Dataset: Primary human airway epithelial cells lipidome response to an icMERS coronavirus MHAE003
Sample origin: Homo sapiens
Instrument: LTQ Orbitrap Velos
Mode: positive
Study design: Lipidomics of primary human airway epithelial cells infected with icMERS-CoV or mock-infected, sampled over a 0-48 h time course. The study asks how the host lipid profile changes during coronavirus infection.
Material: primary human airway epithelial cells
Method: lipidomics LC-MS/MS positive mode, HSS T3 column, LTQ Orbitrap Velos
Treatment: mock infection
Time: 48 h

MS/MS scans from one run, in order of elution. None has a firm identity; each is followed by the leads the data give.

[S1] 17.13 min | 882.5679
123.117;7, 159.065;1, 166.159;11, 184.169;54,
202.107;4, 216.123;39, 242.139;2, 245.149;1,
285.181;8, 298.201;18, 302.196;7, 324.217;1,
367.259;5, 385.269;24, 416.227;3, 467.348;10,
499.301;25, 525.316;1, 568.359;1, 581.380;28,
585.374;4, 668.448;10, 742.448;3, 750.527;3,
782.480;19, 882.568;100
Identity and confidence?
By mass alone: 166.159 C11H20N+, 123.117 C9H15+. No formula scored well. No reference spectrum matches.

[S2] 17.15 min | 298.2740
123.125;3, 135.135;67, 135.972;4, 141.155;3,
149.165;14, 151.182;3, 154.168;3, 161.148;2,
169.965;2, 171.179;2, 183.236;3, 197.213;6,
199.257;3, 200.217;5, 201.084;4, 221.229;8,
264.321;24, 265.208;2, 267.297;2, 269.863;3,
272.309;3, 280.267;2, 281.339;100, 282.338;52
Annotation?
Tentative composition C18H36NO2+. Some main peaks are unassigned, so the spectrum may be mixed.

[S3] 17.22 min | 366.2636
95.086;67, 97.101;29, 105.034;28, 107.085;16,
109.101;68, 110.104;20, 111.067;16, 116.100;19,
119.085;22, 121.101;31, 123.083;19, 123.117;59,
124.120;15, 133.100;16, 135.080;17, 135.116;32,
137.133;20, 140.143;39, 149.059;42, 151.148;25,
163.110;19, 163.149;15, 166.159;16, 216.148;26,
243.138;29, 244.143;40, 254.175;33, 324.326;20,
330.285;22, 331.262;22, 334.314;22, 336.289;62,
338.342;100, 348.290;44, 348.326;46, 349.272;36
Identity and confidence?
Tentative composition C21H36NO4+.

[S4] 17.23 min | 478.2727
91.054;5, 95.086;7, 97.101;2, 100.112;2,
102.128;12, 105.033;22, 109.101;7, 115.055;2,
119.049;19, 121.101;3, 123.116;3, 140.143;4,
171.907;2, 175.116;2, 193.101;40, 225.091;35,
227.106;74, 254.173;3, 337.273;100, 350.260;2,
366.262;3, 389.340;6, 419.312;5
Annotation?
By mass alone: 109.101 C8H13+, 102.128 C6H16N+, 95.086 C7H11+. Ranked ion formulas (unconfirmed): C25H40N3O4S+ (score 0.09, explains 91%). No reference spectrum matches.

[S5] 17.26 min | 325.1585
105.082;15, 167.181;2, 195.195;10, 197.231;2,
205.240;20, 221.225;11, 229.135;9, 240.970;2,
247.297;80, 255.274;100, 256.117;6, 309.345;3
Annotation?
Tentative composition C24H21O+. This scan alone may not settle the call. Some main peaks are unassigned, so the spectrum may be mixed.

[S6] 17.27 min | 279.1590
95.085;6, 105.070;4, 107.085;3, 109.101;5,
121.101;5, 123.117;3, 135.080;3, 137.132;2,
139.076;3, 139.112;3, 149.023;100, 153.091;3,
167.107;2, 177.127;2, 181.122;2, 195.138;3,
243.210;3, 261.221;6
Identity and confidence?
Ion C16H23O4+, likely [M+H]+ of C16H22O4; structure open. Class: Benzene and substituted derivatives.
Fragment ions: 149.023: C8H5O3+ | 121.101: C9H13+ | 109.101: C8H13+ | 95.085: C7H11+
Candidates for C16H22O4 [M+H]+, with the chance of each: Dibutyl phthalate, CCCCOC(=O)c1ccccc1C(=O)OCCCC: 0.30 | Diisobutyl phthalate, CC(C)COC(=O)c1ccccc1C(=O)OCC(C)C: 0.07 | MEHP, CCCCC(CC)COC(=O)c1ccccc1C(=O)O: 0.05 | none of these: 0.58

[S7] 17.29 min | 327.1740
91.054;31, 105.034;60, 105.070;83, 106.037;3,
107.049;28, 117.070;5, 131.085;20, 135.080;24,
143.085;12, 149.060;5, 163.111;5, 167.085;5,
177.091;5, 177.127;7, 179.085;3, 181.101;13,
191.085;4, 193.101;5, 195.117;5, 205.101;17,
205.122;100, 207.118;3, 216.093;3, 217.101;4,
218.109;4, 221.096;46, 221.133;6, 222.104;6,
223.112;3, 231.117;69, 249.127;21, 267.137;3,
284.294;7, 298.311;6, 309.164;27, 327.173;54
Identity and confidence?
Ion C24H23O+, likely [M+H]+ of C24H22O; structure open.
Fragment ions: 327.173: C24H23O+ precursor | 309.164: C24H21+ (loss of H2O) | 249.127: C18H17O+ (loss of C6H6) | 231.117: C18H15+ (loss of C6H8O) | 221.133: C17H17+ | 221.096: C16H13O+ | 217.101: C17H13+ | 205.101: C16H13+ | 195.117: C15H15+ | 193.101: C15H13+ | 181.101: C14H13+ | 177.127: C12H17O+ | 167.085: C13H11+ | 163.111: C11H15O+ | 143.085: C11H11+ | 135.080: C9H11O+ | 131.085: C10H11+ | 117.070: C9H9+ | 107.049: C7H7O+ | 105.070: C8H9+ | 105.034: C7H5O+ | 91.054: C7H7+

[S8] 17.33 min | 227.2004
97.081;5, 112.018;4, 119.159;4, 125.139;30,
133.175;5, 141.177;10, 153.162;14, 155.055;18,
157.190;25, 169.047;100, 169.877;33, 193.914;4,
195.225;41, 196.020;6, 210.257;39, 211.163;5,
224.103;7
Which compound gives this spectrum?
The ion is C14H27O2+. This scan alone may not settle the call. Some main peaks are unassigned, so the spectrum may be mixed.

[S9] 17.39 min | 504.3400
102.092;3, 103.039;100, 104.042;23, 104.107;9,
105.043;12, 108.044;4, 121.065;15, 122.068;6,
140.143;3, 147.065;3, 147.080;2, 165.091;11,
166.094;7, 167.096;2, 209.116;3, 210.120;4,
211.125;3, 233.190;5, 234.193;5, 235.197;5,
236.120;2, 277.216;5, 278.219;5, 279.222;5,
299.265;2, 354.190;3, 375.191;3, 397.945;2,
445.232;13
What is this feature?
By mass alone: 104.107 C5H14NO+, 103.039 C4H7O3+. No formula scored well. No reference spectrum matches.

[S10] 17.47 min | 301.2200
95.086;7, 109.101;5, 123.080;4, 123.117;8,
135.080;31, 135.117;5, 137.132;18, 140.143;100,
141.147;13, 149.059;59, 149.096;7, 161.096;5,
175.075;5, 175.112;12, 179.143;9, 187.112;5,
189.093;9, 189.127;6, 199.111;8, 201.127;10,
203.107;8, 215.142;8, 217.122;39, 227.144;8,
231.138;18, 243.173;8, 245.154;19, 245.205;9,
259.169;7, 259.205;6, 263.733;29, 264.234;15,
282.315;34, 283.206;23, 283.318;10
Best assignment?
By mass alone: 137.132 C10H17+, 123.117 C9H15+, 95.086 C7H11+. No formula scored well. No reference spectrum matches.

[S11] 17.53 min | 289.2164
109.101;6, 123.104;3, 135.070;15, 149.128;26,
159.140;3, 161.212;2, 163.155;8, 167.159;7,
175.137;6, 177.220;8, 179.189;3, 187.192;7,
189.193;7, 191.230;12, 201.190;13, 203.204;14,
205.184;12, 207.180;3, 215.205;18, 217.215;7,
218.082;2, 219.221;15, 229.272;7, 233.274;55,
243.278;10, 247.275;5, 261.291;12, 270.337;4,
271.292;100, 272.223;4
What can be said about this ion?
The ion is C19H29O2+. This scan alone may not settle the call. Some main peaks are unassigned, so the spectrum may be mixed.

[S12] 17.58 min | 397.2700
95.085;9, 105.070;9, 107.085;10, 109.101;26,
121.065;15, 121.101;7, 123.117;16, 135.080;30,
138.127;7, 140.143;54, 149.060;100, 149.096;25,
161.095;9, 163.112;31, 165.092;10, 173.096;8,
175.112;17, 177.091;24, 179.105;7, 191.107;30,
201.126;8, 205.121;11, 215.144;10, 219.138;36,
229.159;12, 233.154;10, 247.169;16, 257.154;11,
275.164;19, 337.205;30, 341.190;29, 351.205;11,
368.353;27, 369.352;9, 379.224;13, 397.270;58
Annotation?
By mass alone: 140.143 C9H18N+, 138.127 C9H16N+, 123.117 C9H15+, 121.101 C9H13+, 121.065 C8H9O+, 109.101 C8H13+, 107.085 C8H11+, 105.070 C8H9+, 95.085 C7H11+. No formula scored well. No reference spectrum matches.

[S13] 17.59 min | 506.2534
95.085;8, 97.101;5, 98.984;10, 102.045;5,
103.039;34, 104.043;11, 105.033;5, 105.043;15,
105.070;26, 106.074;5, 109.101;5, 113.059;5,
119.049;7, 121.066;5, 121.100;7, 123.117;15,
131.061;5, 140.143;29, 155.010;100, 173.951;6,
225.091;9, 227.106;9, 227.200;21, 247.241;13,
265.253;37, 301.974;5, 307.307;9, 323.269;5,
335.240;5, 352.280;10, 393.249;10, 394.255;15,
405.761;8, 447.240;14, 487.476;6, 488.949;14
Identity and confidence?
By mass alone: 140.143 C9H18N+, 123.117 C9H15+, 121.100 C9H13+, 121.066 C8H9O+, 109.101 C8H13+, 105.070 C8H9+, 103.039 C4H7O3+, 97.101 C7H13+, 95.085 C7H11+. No formula scored well. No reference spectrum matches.

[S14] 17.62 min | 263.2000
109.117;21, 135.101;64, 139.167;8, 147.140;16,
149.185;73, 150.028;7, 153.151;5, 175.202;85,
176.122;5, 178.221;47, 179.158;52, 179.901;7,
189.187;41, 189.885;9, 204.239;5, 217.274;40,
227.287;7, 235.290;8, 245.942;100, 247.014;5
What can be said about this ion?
Tentative composition C17H27O2+. This scan alone may not settle the call. Some main peaks are unassigned, so the spectrum may be mixed.

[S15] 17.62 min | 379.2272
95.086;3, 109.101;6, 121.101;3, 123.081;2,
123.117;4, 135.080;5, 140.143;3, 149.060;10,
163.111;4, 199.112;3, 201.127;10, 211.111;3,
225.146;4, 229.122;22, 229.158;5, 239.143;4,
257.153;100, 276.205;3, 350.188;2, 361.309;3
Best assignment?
By mass alone: 109.101 C8H13+. Ranked ion formulas (unconfirmed): C25H31O3+ (score 0.43, explains 86%). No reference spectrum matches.

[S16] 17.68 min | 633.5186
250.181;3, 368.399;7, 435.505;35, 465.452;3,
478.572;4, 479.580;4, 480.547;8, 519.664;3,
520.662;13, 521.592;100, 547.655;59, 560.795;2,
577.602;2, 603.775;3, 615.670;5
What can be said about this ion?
Likely inorganic or metal-containing ion. This scan alone may not settle the call.
